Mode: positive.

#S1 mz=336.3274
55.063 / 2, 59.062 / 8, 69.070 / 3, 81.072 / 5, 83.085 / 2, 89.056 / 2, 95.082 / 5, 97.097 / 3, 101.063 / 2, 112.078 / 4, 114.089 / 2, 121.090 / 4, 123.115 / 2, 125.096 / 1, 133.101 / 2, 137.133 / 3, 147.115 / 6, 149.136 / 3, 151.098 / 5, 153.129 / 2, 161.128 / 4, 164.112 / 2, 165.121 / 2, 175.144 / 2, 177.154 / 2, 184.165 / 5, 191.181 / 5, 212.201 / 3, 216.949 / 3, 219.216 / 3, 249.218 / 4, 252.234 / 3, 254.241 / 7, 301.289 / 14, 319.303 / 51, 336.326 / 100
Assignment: Composition C22H42NO+; not identified further. A better scan would help confirm this. tR 3.7 min.

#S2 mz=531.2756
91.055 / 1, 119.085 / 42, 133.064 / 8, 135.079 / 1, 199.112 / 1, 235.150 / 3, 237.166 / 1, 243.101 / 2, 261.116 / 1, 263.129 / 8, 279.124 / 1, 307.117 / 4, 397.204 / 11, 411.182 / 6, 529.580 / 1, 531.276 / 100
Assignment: Best ion formula, uncertain: C33H39O6+. This ion alone may not settle the call. Estimated probability 0.54. tR 3.0 min.

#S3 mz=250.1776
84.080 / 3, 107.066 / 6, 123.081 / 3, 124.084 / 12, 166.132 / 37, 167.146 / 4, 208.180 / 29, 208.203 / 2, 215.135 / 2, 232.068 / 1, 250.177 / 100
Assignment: [M+Na]+ of C13H25NO2; a weak lead is 13-aminotridec-8-enoic acid, NCCCCC=CCCCCCCC(=O)O or something close to it. Class: Fatty Acyls. This ion alone may not settle the call. Estimated probability 0.63. tR 3.2 min.

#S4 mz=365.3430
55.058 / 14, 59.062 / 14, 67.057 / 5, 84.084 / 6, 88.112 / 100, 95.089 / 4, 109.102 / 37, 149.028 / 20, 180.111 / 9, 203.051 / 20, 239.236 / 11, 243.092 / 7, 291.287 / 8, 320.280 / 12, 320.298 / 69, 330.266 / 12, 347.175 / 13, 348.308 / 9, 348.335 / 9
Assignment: Small ions: 109.102 C8H13+, 88.112 C5H14N+. tR 3.7 min.

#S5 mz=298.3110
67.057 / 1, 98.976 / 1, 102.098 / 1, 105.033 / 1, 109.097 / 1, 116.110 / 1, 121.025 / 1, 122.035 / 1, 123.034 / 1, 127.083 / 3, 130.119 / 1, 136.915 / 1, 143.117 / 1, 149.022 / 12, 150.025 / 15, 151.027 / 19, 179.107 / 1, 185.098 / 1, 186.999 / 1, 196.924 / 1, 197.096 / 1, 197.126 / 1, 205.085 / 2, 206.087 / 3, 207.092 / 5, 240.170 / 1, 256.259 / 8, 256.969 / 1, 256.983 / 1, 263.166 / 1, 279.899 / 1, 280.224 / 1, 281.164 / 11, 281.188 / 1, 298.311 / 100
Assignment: Best ion formula, uncertain: C19H40NO+. This spectrum alone may not be enough to confirm it. tR 3.4 min.

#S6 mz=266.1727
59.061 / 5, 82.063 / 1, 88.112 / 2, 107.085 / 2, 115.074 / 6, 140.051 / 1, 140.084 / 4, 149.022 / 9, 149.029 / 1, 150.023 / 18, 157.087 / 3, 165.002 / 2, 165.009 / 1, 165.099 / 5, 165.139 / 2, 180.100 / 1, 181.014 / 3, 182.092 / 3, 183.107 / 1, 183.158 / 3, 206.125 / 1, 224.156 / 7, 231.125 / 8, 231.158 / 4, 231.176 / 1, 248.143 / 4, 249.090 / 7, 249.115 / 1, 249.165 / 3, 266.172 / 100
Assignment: Small ions: 107.085 C8H11+, 88.112 C5H14N+, 59.061 C2H7N2+. tR 3.7 min.

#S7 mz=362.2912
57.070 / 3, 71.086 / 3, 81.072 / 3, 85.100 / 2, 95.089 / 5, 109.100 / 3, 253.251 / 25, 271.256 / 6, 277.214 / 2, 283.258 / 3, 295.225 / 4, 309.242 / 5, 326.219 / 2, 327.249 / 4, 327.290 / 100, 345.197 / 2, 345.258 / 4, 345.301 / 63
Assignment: Best ion formula, uncertain: C19H40NO5+. Much of the strong signal is not assigned to this ion. tR 3.3 min.

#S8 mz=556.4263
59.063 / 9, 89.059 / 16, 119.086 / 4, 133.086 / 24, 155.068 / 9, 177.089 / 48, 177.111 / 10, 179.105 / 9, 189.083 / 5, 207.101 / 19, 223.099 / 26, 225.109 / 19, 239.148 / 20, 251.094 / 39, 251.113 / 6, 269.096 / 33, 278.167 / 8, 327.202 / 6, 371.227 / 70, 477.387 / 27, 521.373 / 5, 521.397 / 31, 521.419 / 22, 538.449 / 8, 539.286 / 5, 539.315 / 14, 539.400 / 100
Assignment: Mass differences fit NH3 to 539.400. Small ions: 133.086 C6H13O3+, 89.059 C4H9O2+. tR 3.5 min.

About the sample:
Run type: pooled QC
Method: QTOF positive mode
Study: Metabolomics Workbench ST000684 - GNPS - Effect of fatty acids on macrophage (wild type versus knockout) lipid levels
